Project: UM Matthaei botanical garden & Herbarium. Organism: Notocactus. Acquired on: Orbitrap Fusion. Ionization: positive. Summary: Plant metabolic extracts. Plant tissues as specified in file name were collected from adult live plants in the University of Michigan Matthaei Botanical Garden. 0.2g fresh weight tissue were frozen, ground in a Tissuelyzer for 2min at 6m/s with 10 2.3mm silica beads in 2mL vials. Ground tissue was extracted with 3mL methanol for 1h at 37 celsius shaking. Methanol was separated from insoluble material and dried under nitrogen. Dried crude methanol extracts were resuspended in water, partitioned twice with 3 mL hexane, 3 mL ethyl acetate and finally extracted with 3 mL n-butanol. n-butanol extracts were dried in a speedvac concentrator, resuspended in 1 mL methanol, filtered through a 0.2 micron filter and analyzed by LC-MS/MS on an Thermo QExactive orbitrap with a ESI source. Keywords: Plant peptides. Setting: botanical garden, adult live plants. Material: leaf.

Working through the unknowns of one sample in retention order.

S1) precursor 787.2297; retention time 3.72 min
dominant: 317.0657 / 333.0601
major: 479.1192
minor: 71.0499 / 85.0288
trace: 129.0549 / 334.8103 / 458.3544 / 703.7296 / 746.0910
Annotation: Tentatively COc1cc(-c2oc3cc(OC4OC(COC5OC(C)C(O)C(O)C5O)C(O)C(O)C4O)cc(O)c3c(=O)c2OC2OC(CO)C(O)C(O)C2O)ccc1O or a related isomer (C34H42O21, [M+H]+). (p = 0.52).
Structure candidates for C34H42O21 [M+H]+, most likely first: COc1cc(-c2oc3cc(OC4OC(CO)C(O)C(O)C4O)cc(O)c3c(=O)c2OC2OC(COC3OC(C)C(O)C(O)C3O)C(O)C(O)C2O)ccc1O 0.12; COc1cc(-c2oc3cc(OC4OC(CO)C(O)C(O)C4O)cc(O)c3c(=O)c2OC2OC(CO)C(O)C(O)C2OC2OC(C)C(O)C(O)C2O)ccc1O 0.06; COc1cc(-c2oc3cc(OC4OC(COC5OC(C)C(O)C(O)C5O)C(O)C(O)C4O)cc(O)c3c(=O)c2OC2OC(CO)C(O)C(O)C2O)ccc1O 0.05; COc1ccc(-c2oc3cc(OC4OC(CO)C(O)C(O)C4O)cc(O)c3c(=O)c2OC2OC(COC3OC(C)C(O)C(O)C3O)C(O)C(O)C2O)cc1O 0.05; none of these 0.72

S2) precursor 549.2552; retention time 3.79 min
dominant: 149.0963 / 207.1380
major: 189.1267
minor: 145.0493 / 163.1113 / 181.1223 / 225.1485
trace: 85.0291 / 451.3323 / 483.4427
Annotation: Tentative composition C25H41O13+. Another ion of the same compound would help confirm this. (p = 0.89)

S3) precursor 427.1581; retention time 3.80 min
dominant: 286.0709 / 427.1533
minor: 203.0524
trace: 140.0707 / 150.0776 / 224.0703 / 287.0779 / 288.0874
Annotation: Low-mass fragments fit 140.0707 C7H10NO2+.

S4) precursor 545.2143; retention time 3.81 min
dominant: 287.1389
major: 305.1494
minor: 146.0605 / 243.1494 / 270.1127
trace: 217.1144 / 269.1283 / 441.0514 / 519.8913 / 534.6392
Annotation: Ion C27H33N2O10+, likely [M+H]+ of C27H32N2O10; structure open. This scan alone may not settle the call. (p = 0.77)

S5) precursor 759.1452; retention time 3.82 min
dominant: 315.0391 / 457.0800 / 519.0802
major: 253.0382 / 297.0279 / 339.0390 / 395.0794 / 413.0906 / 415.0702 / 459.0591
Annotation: Formula candidates: C21H36N4O24P+, score 0.20.

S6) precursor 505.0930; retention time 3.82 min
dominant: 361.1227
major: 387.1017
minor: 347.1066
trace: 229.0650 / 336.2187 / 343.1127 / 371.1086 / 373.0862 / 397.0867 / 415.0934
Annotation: Tentative composition C21H22NaO13+. This scan alone may not settle the call.

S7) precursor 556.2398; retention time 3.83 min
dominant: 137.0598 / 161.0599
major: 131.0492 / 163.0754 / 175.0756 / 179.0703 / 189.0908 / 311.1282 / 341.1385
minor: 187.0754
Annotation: Tentatively COc1cc(C(OC2OC(CO)C(O)C(O)C2O)C(CO)Oc2ccc(C=CCO)cc2OC)ccc1O or a related isomer (C26H34O12, [M+NH4]+). (p = 0.53).
Structure candidates for C26H34O12 [M+NH4]+, most likely first: Citrusin A, COc1cc(C=CCO)ccc1OC(CO)C(O)c1ccc(OC2OC(CO)C(O)C(O)C2O)c(OC)c1 0.30; COc1ccc(C(OC2OC(CO)C(O)C(O)C2O)C(CO)Oc2ccc(C=CCO)cc2OC)cc1O 0.13; COc1cc(C(OC2OC(CO)C(O)C(O)C2O)C(CO)Oc2ccc(C=CCO)cc2OC)ccc1O 0.11; COc1cc(C(O)C(CO)Oc2ccc(C=CCOC3OC(CO)C(O)C(O)C3O)cc2OC)ccc1O 0.07; COc1cc(C(O)C(COC2OC(CO)C(O)C(O)C2O)Oc2ccc(C=CCO)cc2OC)ccc1O 0.07; none of these 0.32

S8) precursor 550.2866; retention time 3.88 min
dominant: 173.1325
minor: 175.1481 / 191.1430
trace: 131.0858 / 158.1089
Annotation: Ion C25H44NO12+, likely [M+NH4]+ of C25H40O12; structure open. (p = 0.77)

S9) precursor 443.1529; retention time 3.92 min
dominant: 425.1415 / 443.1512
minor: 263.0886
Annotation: Formula candidates: C18H28NaO11+, score 0.57; C22H21F2N4O4+, score 0.15. Top candidate: [M+Na]+ of C18H28O11. Losses from the precursor: H2O to 425.1415, C6H12O6 to 263.0886.

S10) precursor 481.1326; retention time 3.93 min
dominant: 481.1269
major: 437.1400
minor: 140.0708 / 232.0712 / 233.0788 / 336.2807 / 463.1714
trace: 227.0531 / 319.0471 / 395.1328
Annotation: Losses from the precursor: C3H2O3 to 395.1328. Low-mass fragments fit 140.0708 C7H10NO2+.

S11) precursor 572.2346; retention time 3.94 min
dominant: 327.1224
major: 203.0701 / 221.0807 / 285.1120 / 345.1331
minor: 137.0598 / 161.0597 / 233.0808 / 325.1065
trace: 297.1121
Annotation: Ion C26H38NO13+, likely [M+NH4]+ of C26H34O13; structure open. (p = 1.00)

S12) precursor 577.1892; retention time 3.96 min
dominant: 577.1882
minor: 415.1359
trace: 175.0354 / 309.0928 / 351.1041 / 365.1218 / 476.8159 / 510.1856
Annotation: Tentative composition C26H34NaO13+. This scan alone may not settle the call. (p = 0.79)

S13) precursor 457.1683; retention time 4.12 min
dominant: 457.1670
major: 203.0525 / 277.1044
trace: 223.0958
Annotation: Tentative composition C19H30NaO11+. (p = 0.81)

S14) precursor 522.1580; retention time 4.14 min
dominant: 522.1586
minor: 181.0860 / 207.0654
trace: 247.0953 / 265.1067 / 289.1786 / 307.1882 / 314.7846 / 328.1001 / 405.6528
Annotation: Formula candidates: C22H29NNaO12+, score 0.33.

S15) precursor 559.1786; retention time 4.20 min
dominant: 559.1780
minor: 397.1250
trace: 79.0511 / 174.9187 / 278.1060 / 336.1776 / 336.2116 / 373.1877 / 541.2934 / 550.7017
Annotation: Tentative composition C26H32NaO12+.
